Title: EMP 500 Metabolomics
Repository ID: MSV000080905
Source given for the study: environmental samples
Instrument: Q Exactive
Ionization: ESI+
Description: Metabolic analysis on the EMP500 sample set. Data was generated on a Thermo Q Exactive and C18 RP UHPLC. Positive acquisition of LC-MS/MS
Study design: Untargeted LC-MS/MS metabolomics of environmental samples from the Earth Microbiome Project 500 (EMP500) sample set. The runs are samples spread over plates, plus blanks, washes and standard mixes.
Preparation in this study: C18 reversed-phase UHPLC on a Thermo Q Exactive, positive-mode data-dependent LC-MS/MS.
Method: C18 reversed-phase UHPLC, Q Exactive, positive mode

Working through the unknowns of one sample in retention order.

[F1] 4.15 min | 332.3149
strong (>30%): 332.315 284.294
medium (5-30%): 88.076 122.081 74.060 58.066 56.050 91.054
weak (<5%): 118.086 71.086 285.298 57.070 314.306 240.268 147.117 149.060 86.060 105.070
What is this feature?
Tentative composition C19H42NO3+.
Structure candidates for C19H42NO3 [M]+, most likely first: CCCCCCCCCCCCCCC[N+](O)(CCO)CCO (in silico) (0.14); other (0.86)
Peaks: 56.050 C3H6N+; 57.070 C4H9+; 58.066 C3H8N+; 71.086 C5H11+; 74.060 C3H8NO+; 86.060 C4H8NO+; 88.076 C4H10NO+; 91.054 C7H7+; 105.070 C8H9+; 118.086 C5H12NO2+; 122.081 C4H12NO3+; 147.117 C11H15+; 240.268 C16H34N+ loss of C3H8O3; 284.294 C18H38NO+ loss of CH4O2; 314.306 C19H40NO2+ loss of H2O; 332.315 C19H42NO3+ precursor

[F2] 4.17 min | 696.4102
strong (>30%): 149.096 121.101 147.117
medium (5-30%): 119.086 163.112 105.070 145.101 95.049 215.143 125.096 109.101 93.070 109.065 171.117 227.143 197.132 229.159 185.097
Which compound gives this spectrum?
Small ions: 171.117 C13H15+, 147.117 C11H15+, 145.101 C11H13+, 121.101 C9H13+, 119.086 C9H11+, 109.101 C8H13+, 105.070 C8H9+, 93.070 C7H9+. Tentative formulas, best first: C40H58NO9+ (100% of fragment height). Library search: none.

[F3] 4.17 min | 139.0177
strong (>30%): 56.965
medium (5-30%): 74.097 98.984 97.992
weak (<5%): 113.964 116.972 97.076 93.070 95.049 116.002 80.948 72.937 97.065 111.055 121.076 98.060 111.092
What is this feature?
Likely inorganic or metal-containing ion.

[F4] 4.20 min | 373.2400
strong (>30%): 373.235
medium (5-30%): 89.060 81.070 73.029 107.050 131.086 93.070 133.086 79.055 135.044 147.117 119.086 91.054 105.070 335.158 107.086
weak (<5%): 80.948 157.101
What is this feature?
Ion formula C23H33O4+; adduct and structure open. A better scan would help confirm this.
Structure candidates for C23H32O4 [M+H]+, most likely first: Prorenoate, CC12CCC(=O)C=C1C1CC1C1C2CCC2(C)C1CCC2(O)CCC(=O)O (0.14); other (0.86)
Peaks: 73.029 C3H5O2+; 79.055 C6H7+; 81.070 C6H9+; 91.054 C7H7+; 93.070 C7H9+; 105.070 C8H9+; 107.050 C7H7O+; 107.086 C8H11+; 119.086 C9H11+; 131.086 C10H11+; 135.044 C8H7O2+; 147.117 C11H15+; 157.101 C12H13+; 373.235 C23H33O4+ precursor

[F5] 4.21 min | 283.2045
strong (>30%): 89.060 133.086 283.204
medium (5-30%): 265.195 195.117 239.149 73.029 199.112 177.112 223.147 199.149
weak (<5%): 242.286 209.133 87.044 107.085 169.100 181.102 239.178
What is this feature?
Ion formula C20H27O+; adduct and structure open. A better scan would help confirm this. Much of the strong signal is not assigned to this ion.

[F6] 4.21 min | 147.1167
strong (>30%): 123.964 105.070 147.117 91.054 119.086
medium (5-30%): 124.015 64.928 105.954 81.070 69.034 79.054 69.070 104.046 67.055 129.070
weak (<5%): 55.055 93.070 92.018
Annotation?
Tentative composition C11H15+.
Peaks: 67.055 C5H7+ loss of C6H8; 69.070 C5H9+ loss of C6H6; 79.054 C6H7+ loss of C5H8; 81.070 C6H9+ loss of C5H6; 91.054 C7H7+ loss of C4H8; 105.070 C8H9+ loss of C3H6; 119.086 C9H11+ loss of C2H4; 147.117 C11H15+ precursor

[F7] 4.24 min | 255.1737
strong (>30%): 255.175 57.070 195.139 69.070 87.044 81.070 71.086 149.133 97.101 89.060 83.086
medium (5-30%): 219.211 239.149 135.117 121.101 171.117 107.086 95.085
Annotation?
Tentative composition C18H23O+.
Peaks: 57.070 C4H9+; 69.070 C5H9+; 71.086 C5H11+; 81.070 C6H9+; 83.086 C6H11+; 95.085 C7H11+; 97.101 C7H13+; 107.086 C8H11+; 121.101 C9H13+; 135.117 C10H15+; 149.133 C11H17+; 171.117 C13H15+ loss of C5H8O; 255.175 C18H23O+ precursor

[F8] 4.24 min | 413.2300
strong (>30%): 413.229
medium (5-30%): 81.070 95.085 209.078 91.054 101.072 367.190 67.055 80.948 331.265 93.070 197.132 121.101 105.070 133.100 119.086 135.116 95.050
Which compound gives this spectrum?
Tentative composition C23H34NaO5+.
Peaks: 67.055 C5H7+; 81.070 C6H9+; 91.054 C7H7+; 93.070 C7H9+; 95.050 C6H7O+; 95.085 C7H11+; 105.070 C8H9+; 119.086 C9H11+; 121.101 C9H13+; 133.100 C10H13+; 135.116 C10H15+; 197.132 C15H17+; 209.078 C9H14NaO4+; 367.190 C21H28NaO4+ loss of C2H6O; 413.229 C23H34NaO5+ precursor

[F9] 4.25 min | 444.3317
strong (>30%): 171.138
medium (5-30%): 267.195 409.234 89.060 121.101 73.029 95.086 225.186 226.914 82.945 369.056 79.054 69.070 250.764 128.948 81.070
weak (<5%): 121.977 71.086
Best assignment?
Tentative composition C24H46NO6+.
Peaks: 69.070 C5H9+; 71.086 C5H11+; 73.029 C3H5O2+; 79.054 C6H7+; 81.070 C6H9+; 95.086 C7H11+; 121.101 C9H13+; 171.138 C10H19O2+; 225.186 C14H25O2+; 267.195 C16H27O3+

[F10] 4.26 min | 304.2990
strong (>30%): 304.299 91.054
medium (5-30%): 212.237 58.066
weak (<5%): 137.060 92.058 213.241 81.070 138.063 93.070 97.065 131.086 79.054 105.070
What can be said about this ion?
Tentatively Benzododecinium, CCCCCCCCCCCC[N+](C)(C)Cc1ccccc1 or a related isomer (C21H38N, [M]+). Class: Benzene and substituted derivatives.
Structure candidates for C21H38N [M]+, most likely first: Benzododecinium, CCCCCCCCCCCC[N+](C)(C)Cc1ccccc1 (0.69); other (0.31)
Peaks: 58.066 C3H8N+; 91.054 C7H7+; 212.237 C14H30N+ loss of C7H8; 304.299 C21H38N+ precursor

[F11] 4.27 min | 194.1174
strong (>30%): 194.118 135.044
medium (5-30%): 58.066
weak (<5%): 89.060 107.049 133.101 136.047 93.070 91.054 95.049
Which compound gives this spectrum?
Likely formula C11H16NO2 ([M]+, ion C11H16NO2+).
Structure candidates for C11H16NO2 [M]+, most likely first: (4-carboxyphenyl)methyl-trimethylazanium, C[N+](C)(C)Cc1ccc(C(=O)O)cc1 (0.57); (3-carboxyphenyl)methyl-trimethylazanium, C[N+](C)(C)Cc1cccc(C(=O)O)c1 (0.06); other (0.37)
Peaks: 58.066 C3H8N+; 107.049 C7H7O+ loss of C4H9NO; 133.101 C10H13+ loss of CH3NO2; 135.044 C8H7O2+ loss of C3H9N; 194.118 C11H16NO2+ precursor

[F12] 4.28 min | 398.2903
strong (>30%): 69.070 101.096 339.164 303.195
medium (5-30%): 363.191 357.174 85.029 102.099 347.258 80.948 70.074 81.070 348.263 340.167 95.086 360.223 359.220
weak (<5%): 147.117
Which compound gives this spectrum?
Likely formula C22H36O5 ([M+NH4]+, ion C22H40NO5+). A better scan would help confirm this.
Structure candidates for C22H36O5 [M+NH4]+, most likely first: Limaprost, CCCCC(C)CC(O)C=CC1C(O)CC(=O)C1CCCCC=CC(=O)O (0.16); CCCCCC=CCC(O)C(O)C=CC1CC1(O)C1CCCCCC(=O)O1 (0.03); other (0.81)
Peaks: 69.070 C5H9+; 81.070 C6H9+; 85.029 C4H5O2+; 95.086 C7H11+; 101.096 C6H13O+; 147.117 C11H15+; 303.195 C19H27O3+ loss of C3H13NO2

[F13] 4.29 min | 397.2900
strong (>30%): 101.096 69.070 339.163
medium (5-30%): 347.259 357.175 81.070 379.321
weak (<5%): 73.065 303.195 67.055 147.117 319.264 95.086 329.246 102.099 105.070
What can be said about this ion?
Small ions: 81.070 C6H9+, 69.070 C5H9+. No formula scored well. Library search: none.

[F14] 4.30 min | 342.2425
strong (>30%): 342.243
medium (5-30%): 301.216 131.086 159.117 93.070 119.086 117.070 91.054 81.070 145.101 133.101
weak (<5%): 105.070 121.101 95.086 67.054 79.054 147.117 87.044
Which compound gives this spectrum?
Tentative composition C22H32NO2+.
Peaks: 67.054 C5H7+; 79.054 C6H7+; 81.070 C6H9+; 87.044 C4H7O2+; 91.054 C7H7+; 93.070 C7H9+; 95.086 C7H11+; 105.070 C8H9+; 117.070 C9H9+; 119.086 C9H11+; 121.101 C9H13+; 131.086 C10H11+; 133.101 C10H13+; 145.101 C11H13+; 147.117 C11H15+; 159.117 C12H15+; 301.216 C20H29O2+ loss of C2H3N; 342.243 C22H32NO2+ precursor

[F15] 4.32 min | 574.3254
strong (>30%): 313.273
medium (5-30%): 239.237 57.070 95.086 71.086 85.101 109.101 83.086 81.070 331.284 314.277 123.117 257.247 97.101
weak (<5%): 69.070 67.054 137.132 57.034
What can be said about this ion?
A weak lead: SQMG 16:0, C25H48O11S, [M+NH4]+.
Peaks: 57.070 C4H9+; 67.054 C5H7+; 69.070 C5H9+; 71.086 C5H11+; 81.070 C6H9+; 83.086 C6H11+; 85.101 C6H13+; 95.086 C7H11+; 97.101 C7H13+; 109.101 C8H13+; 123.117 C9H15+; 137.132 C10H17+; 239.237 C16H31O+; 257.247 C16H33O2+; 313.273 C19H37O3+; 331.284 C19H39O4+

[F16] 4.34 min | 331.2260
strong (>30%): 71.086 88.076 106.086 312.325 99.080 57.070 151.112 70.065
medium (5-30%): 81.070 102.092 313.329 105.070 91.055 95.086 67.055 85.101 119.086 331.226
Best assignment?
Small ions: 119.086 C9H11+, 106.086 C4H12NO2+, 105.070 C8H9+, 95.086 C7H11+, 91.055 C7H7+, 88.076 C4H10NO+, 85.101 C6H13+, 81.070 C6H9+, 71.086 C5H11+, 70.065 C4H8N+, 67.055 C5H7+, 57.070 C4H9+. Often a marker: 91.055 (benzyl or tropylium), 70.065 (proline immonium); isomers are possible. No formula scored well. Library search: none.

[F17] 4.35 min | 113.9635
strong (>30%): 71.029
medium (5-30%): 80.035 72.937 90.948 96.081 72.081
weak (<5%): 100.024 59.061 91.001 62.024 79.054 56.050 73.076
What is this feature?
No formula scored well. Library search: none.

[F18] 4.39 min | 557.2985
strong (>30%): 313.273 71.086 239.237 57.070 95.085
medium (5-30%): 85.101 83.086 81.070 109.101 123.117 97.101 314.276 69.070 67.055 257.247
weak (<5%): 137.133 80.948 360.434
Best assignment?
Likely the lipid SQMG 16:0 (C25H48O11S, [M+H]+).
Peaks: 57.070 C4H9+; 67.055 C5H7+; 69.070 C5H9+; 71.086 C5H11+; 81.070 C6H9+; 83.086 C6H11+; 85.101 C6H13+; 95.085 C7H11+; 97.101 C7H13+; 109.101 C8H13+; 123.117 C9H15+; 239.237 C16H31O+; 257.247 C16H33O2+; 313.273 C19H37O3+

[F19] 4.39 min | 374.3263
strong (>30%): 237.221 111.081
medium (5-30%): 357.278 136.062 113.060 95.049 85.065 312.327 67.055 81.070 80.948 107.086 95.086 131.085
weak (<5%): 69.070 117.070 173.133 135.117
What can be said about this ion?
Tentative composition C21H44NO4+. A better scan would help confirm this.
Peaks: 67.055 C5H7+; 69.070 C5H9+; 81.070 C6H9+; 85.065 C5H9O+; 95.049 C6H7O+; 95.086 C7H11+; 107.086 C8H11+; 111.081 C7H11O+; 113.060 C6H9O2+; 117.070 C9H9+; 131.085 C10H11+; 135.117 C10H15+; 173.133 C13H17+; 312.327 C20H42NO+ loss of CH2O3

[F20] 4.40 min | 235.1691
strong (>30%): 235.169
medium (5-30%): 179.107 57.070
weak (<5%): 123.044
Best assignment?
[M+H]+ of C15H22O2, probably 3,5-Ditert-butyl-4-hydroxybenzaldehyde, CC(C)(C)c1cc(C=O)cc(C(C)(C)C)c1O.
Structure candidates for C15H22O2 [M+H]+, most likely first: 3,5-Ditert-butyl-4-hydroxybenzaldehyde, CC(C)(C)c1cc(C=O)cc(C(C)(C)C)c1O (0.88); 3,5-Di-tert-butylsalicylaldehyde, CC(C)(C)c1cc(C=O)c(O)c(C(C)(C)C)c1 (0.06); other (0.06)
Peaks: 57.070 C4H9+ (piece *C(C)(C)C); 123.044 C7H7O2+; 179.107 C11H15O2+ (piece *c1cc(C=O)cc(C(C)(C)C)c1O); 235.169 C15H23O2+ precursor

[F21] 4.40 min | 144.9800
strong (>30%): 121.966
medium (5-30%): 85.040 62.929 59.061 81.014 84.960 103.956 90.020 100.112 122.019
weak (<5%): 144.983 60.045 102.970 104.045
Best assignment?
No formula scored well. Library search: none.

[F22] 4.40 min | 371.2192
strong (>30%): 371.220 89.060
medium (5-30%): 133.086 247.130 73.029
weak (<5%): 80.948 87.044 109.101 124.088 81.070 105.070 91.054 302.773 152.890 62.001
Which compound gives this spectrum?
Likely formula C23H30O4 ([M+H]+, ion C23H31O4+). A better scan would help confirm this.
Peaks: 73.029 C3H5O2+; 81.070 C6H9+; 87.044 C4H7O2+; 91.054 C7H7+; 105.070 C8H9+; 109.101 C8H13+; 371.220 C23H31O4+ precursor

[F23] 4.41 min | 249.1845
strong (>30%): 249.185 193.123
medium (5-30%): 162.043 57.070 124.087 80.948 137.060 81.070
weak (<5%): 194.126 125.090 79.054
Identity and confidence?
[M+H]+ of C16H24O2; best candidate, uncertain: 3',5'-Bis(tert-butyl)-4'-hydroxyacetophenone, CC(=O)c1cc(C(C)(C)C)c(O)c(C(C)(C)C)c1.
Structure candidates for C16H24O2 [M+H]+, most likely first: 3',5'-Bis(tert-butyl)-4'-hydroxyacetophenone, CC(=O)c1cc(C(C)(C)C)c(O)c(C(C)(C)C)c1 (0.69); methyl 3,5-ditert-butylbenzoate, COC(=O)c1cc(C(C)(C)C)cc(C(C)(C)C)c1 (0.06); 3,5-ditert-butyl-2-methoxybenzaldehyde, COc1c(C=O)cc(C(C)(C)C)cc1C(C)(C)C (0.04); other (0.21)
Peaks: 57.070 C4H9+; 81.070 C6H9+; 137.060 C8H9O2+; 193.123 C12H17O2+ loss of C4H8; 249.185 C16H25O2+ precursor

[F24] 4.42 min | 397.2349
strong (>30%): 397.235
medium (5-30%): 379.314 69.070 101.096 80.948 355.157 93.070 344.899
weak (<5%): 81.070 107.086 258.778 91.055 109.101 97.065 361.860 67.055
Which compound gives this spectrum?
Small ions: 109.101 C8H13+, 107.086 C8H11+, 93.070 C7H9+, 91.055 C7H7+, 81.070 C6H9+, 69.070 C5H9+, 67.055 C5H7+. Often a marker: 91.055 (benzyl or tropylium); isomers are possible. No formula scored well. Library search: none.

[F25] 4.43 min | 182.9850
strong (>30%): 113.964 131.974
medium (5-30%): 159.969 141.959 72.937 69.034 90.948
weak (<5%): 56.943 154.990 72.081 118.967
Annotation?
Likely inorganic or metal-containing ion.
